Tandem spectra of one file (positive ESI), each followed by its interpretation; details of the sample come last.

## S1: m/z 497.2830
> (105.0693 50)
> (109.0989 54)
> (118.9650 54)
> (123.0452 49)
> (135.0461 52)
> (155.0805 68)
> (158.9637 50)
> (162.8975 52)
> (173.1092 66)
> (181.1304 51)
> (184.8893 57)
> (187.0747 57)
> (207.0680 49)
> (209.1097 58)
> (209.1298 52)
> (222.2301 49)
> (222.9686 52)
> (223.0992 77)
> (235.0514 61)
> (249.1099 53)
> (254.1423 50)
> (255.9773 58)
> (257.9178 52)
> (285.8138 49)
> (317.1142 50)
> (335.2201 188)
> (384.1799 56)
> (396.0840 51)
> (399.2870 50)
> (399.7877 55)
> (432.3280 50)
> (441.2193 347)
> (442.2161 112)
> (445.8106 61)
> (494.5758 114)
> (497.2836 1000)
Best ion formula, uncertain: C28H43NaO4P+. This ion alone may not settle the call. Eluted at 517 s.

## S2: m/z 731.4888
> (72.0905 47)
> (85.0624 46)
> (99.0455 41) C5H7O2+
> (137.1322 51) C10H17+
> (141.9916 42)
> (176.9946 82)
> (194.8010 41)
> (195.0049 1000)
> (196.0119 102)
> (254.1036 48)
> (519.2583 90)
> (537.4954 141)
> (538.4898 56)
> (557.4631 48)
> (559.4683 59)
> (731.4868 166) C37H73NaO10P+ precursor
Best ion formula, uncertain: C37H73NaO10P+. Eluted at 517 s.

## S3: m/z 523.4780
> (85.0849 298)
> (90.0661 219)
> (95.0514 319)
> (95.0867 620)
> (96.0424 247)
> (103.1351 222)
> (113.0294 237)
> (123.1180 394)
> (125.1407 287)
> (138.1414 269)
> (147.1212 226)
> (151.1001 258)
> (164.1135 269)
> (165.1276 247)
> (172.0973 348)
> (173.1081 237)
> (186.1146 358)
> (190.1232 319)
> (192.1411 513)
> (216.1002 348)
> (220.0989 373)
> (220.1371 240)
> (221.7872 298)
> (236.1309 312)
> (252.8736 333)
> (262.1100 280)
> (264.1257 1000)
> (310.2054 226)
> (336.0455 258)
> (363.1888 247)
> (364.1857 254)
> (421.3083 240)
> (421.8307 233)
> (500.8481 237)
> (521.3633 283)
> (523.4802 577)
Fragments with one fitting formula: 123.1180 C9H15+, 95.0867 C7H11+. Eluted at 531 s.

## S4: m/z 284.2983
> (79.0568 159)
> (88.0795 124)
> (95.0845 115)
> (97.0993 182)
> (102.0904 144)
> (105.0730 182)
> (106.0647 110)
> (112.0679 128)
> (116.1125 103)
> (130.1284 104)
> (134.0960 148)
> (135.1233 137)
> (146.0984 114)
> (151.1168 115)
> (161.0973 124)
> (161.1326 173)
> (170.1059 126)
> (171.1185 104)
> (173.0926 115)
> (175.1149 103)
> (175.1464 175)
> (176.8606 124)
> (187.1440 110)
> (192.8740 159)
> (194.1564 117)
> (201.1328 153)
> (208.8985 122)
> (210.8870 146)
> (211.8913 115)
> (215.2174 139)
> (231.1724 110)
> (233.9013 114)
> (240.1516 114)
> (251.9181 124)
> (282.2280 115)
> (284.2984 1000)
Best ion formula, uncertain: C18H38NO+. This scan alone may not settle the call. Some main peaks are unassigned, so the spectrum may be mixed. Eluted at 531 s.

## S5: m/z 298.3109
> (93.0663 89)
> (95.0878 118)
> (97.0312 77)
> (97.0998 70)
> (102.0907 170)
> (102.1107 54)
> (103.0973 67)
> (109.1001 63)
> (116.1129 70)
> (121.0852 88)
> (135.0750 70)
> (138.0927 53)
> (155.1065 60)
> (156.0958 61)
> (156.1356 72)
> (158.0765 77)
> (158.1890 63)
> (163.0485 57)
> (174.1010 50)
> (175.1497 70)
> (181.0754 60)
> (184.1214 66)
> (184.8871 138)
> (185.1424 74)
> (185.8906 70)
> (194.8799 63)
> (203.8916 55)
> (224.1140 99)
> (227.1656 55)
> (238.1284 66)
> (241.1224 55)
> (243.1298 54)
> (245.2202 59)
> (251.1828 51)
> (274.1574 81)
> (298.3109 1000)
Best ion formula, uncertain: C19H40NO+. Eluted at 547 s.

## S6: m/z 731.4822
> (123.1192 63)
> (195.0030 1000) C3H9NaO6P+
> (196.0069 57)
> (367.1720 41)
> (537.4844 135)
> (538.4994 65)
> (700.9767 41)
> (729.5103 44)
> (731.4833 203) C37H73NaO10P+ precursor
Likely formula C37H73O10P ([M+Na]+, ion C37H73NaO10P+). Likely class: Glycerophospholipids. Confidence 0.74. Eluted at 548 s.

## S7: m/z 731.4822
> (95.0857 44) C7H11+
> (99.1279 43)
> (176.9928 51)
> (195.0035 1000)
> (196.0059 100)
> (311.1113 77)
> (365.2661 46)
> (481.2845 42)
> (514.4927 42)
> (537.4857 180)
> (538.4744 52)
> (671.4728 85)
> (728.4957 400)
> (728.9960 321)
> (729.4998 169)
> (731.4778 217) C37H73NaO10P+ precursor
Best ion formula, uncertain: C37H73NaO10P+. Eluted at 553 s.

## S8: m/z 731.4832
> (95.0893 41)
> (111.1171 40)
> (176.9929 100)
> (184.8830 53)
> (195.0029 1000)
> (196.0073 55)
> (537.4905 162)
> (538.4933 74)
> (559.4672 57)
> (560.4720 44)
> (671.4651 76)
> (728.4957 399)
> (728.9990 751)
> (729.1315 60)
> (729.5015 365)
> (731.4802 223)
Likely formula C37H73O10P ([M+Na]+, ion C37H73NaO10P+). Eluted at 554 s.

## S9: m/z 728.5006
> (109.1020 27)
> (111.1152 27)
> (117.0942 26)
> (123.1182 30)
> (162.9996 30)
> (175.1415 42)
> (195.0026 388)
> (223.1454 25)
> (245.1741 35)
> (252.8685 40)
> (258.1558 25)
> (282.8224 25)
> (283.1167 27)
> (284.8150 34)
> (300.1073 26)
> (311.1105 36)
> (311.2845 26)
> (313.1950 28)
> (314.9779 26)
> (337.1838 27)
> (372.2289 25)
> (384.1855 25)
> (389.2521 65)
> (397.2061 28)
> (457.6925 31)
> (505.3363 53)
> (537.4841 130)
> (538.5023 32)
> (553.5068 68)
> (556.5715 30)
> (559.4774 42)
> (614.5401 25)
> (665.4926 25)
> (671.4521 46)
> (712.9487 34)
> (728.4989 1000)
Fragments with one fitting formula: 123.1182 C9H15+, 111.1152 C8H15+, 109.1020 C8H13+. Eluted at 556 s.

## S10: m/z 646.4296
> (177.0927 66) C11H13O2+
> (207.1374 67)
> (208.1354 48) C12H18NO2+
> (216.1011 76)
> (216.1415 38)
> (223.0944 41)
> (234.1499 168) C14H20NO2+
> (235.1550 74)
> (236.1541 55)
> (241.1088 54) C12H17O5+
> (262.1419 106)
> (278.1412 35) C15H20NO4+
> (280.1542 224)
> (281.1596 64)
> (282.1533 32) C11H24NO7+
> (283.1143 46)
> (302.1333 34)
> (326.1451 36)
> (362.1582 55) C17H25NNaO6+
> (363.1616 46)
> (392.2102 53) C21H30NO6+
> (404.1743 39)
> (414.2672 61)
> (422.1797 38) C19H29NNaO8+
> (474.2846 76) C25H41NNaO6+ loss of C10H20O2
> (475.2855 48)
> (481.2599 55)
> (527.3843 46)
> (534.3048 154) C27H45NNaO8+ loss of C8H16
> (535.3044 111)
> (572.2726 31)
> (586.4083 191) C33H57NNaO6+ loss of C2H4O2
> (587.4147 84)
> (588.4054 36)
> (644.4138 52)
> (646.4280 1000) C35H61NNaO8+ precursor
Best ion formula, uncertain: C35H61NNaO8+. This scan alone may not settle the call. Confidence 0.73. Eluted at 559 s.

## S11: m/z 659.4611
> (118.0834 54)
> (139.1249 74) C8H15N2+
> (142.0735 80)
> (150.0462 51)
> (184.0622 51) C8H10NO4+
> (225.0704 50)
> (234.1211 67)
> (254.1035 79) C12H16NO5+
> (269.1476 65)
> (275.1261 50)
> (283.1597 63) C12H24N2NaO4+
> (291.2072 54)
> (293.1201 51)
> (298.1237 54)
> (333.1464 76)
> (334.1360 77)
> (353.2137 75) C23H29O3+
> (381.2773 77)
> (382.2820 54) C18H40NO7+
> (382.8380 54)
> (390.2556 50)
> (417.2733 85)
> (418.2787 91)
> (465.3260 74)
> (495.2519 62)
> (547.3365 294) C28H48N2NaO7+ loss of C8H16
> (547.4031 82)
> (548.3352 96)
> (577.4499 136)
> (578.4551 66)
> (579.4758 52)
> (599.4340 227)
> (600.4406 157)
> (657.3726 71)
> (657.4568 96)
> (659.4601 1000)
Likely formula C36H64N2O7 ([M+Na]+, ion C36H64N2NaO7+). This scan alone may not settle the call. Confidence 0.84. Eluted at 567 s.

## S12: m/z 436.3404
> (47.0727 59)
> (61.0760 71)
> (91.0579 73)
> (111.0478 70)
> (113.0636 67)
> (124.0825 62)
> (139.0754 65) C8H11O2+
> (141.0940 70)
> (147.1093 97)
> (148.9862 70)
> (149.0236 1000) C8H5O3+
> (149.1449 63)
> (149.9827 63)
> (150.0259 186)
> (151.1498 59) C11H19+
> (155.1682 62)
> (162.0422 58)
> (165.1799 80)
> (167.0313 91)
> (169.9450 76)
> (184.8869 62)
> (188.0013 67)
> (202.9818 76)
> (216.0984 72)
> (228.1371 62) C15H18NO+
> (254.2002 60)
> (254.2256 61)
> (267.0257 81)
> (292.2795 60)
> (303.1171 76)
> (355.0312 60)
> (365.3109 60)
> (388.3140 69)
> (394.3732 61)
> (430.2765 59)
> (433.2090 64)
Best ion formula, uncertain: C26H46NO4+. This scan alone may not settle the call. Confidence 0.80. Eluted at 570 s.
Structure candidates for C26H42O4 [M+NH4]+, most likely first: Dinonyl phthalate, CCCCCCCCCOC(=O)c1ccccc1C(=O)OCCCCCCCCC 0.10; Octyl decyl phthalate, CCCCCCCCCCOC(=O)c1ccccc1C(=O)OCCCCCCCC 0.05; bis(2-ethylheptyl) benzene-1,2-dicarboxylate, CCCCCC(CC)COC(=O)c1ccccc1C(=O)OCC(CC)CCCCC 0.03; other 0.82

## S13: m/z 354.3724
> (81.0834 21)
> (88.0744 18) C4H10NO+
> (96.0917 22)
> (97.1018 18) C7H13+
> (102.0923 42) C5H12NO+
> (116.1069 29) C6H14NO+
> (130.1197 22)
> (144.1407 20)
> (145.1033 17)
> (158.1541 32) C9H20NO+ loss of C14H28
> (167.0425 19)
> (284.2948 426) C18H38NO+ loss of C5H10
> (285.2962 123)
> (354.3729 1000) C23H48NO+ precursor
[M+H]+ of C23H47NO; probably amylamine-C18:0, CCCCCCCCCCCCCCCCCC(=O)NCCCCC or a near isomer. Likely class: Fatty Acyls. Confidence 0.74. Eluted at 594 s.
Structure candidates for C23H47NO [M+H]+, most likely first: amylamine-C18:0, CCCCCCCCCCCCCCCCCC(=O)NCCCCC 0.15; N-(3-methylbutyl)octadecanamide, CCCCCCCCCCCCCCCCCC(=O)NCCC(C)C 0.13; N-undecyldodecanamide, CCCCCCCCCCCNC(=O)CCCCCCCCCCC 0.03; other 0.69

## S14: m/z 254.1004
> (49.9130 60)
> (56.0348 67)
> (77.0397 128) C6H5+ loss of C4H12NNaO5
> (85.0288 131) C4H5O2+ loss of C6H12NNaO3
> (85.1021 112) C6H13+ loss of C4H4NNaO5
> (86.0602 119) C4H8NO+ loss of C6H9NaO4
> (87.0447 1000) C4H7O2+ loss of C6H10NNaO3
> (88.0465 333)
> (101.0602 170) C5H9O2+ loss of C5H8NNaO3
> (102.0927 92) C5H12NO+ loss of C5H5NaO4
> (107.0770 96)
> (111.0816 94) C7H11O+ loss of C3H6NNaO4
> (112.0735 275) C4H11NNaO+ loss of C6H6O4
> (113.0575 74) C4H10NaO2+ loss of C6H7NO3
> (115.9696 90)
> (122.1024 77)
> (123.0663 108) C4H11O4+ loss of C6H6NNaO
> (128.0308 92) C3H7NNaO3+ loss of C7H10O2
> (129.0698 77) C10H9+ loss of H8NNaO5
> (133.0911 90)
> (142.0831 78) C5H13NNaO2+ loss of C5H4O3
> (158.0892 68)
> (161.0950 99) C9H14NaO+ loss of CH3NO4
> (172.0960 369)
> (177.1226 78)
> (186.1164 109)
> (186.9891 90)
> (193.1219 118)
> (196.0967 86)
> (196.1085 65)
> (207.0895 83)
> (213.0416 182)
> (226.8963 87)
> (228.0025 86)
> (238.1164 68)
> (252.0912 68)
Best ion formula, uncertain: C10H17NNaO5+. This scan alone may not settle the call. Confidence 0.69. Eluted at 605 s.
Structure candidates for C10H17NO5 [M+Na]+, most likely first: 2-[acetyl(2-acetyloxyethyl)amino]ethyl acetate, CC(=O)OCCN(CCOC(C)=O)C(C)=O 0.40; other 0.60

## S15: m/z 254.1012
> (79.9475 88)
> (87.0442 1000) C4H7O2+ loss of C6H10NNaO3
> (88.0468 122)
> (92.0608 104)
> (93.0763 80)
> (95.0950 132)
> (98.9620 117)
> (101.0582 210) C5H9O2+ loss of C5H8NNaO3
> (102.0669 114)
> (111.9110 102)
> (112.0738 102) C4H11NNaO+ loss of C6H6O4
> (113.0790 96)
> (114.9617 88)
> (116.9749 120)
> (117.9559 104)
> (126.0952 104)
> (129.9705 119)
> (133.9729 104)
> (134.8770 94)
> (139.8226 114)
> (140.0507 81)
> (143.9520 89)
> (145.1086 89)
> (150.1076 101)
> (158.1221 93)
> (159.0834 80)
> (169.0867 72) C9H13O3+ loss of CH4NNaO2
> (172.0972 863) C8H14NO3+ loss of C2H3NaO2
> (173.1015 208)
> (184.0844 72)
> (185.0837 88)
> (185.1134 75)
> (186.1212 70)
> (194.1903 70)
> (196.0009 72)
> (220.2040 83)
Likely formula C10H17NO5 ([M+Na]+, ion C10H17NNaO5+). This scan alone may not settle the call. Confidence 0.74. Eluted at 669 s.
Structure candidates for C10H17NO5 [M+Na]+, most likely first: 2-[acetyl(2-acetyloxyethyl)amino]ethyl acetate, CC(=O)OCCN(CCOC(C)=O)C(C)=O 0.37; other 0.63

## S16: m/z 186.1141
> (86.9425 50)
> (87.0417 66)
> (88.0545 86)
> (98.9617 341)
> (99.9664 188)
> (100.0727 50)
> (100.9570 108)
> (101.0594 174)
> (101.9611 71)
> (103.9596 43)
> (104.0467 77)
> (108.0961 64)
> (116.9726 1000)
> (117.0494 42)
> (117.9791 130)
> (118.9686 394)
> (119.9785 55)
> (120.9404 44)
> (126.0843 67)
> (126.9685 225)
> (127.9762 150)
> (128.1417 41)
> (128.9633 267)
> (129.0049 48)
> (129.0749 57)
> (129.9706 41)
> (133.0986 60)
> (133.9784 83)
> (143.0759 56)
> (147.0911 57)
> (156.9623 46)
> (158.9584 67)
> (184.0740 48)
Best ion formula, uncertain: C9H16NO3+. The call may need more than this one scan. Some main peaks are unassigned, so the spectrum may be mixed. Eluted at 697 s.

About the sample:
Source given for the study: environmental samples
Mass spectrometer: maXis
Preparation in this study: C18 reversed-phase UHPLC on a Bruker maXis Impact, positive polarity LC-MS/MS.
Setting: cave
Material: bacterial isolate
Dataset: Cave Bacteria Metabolic Profiling
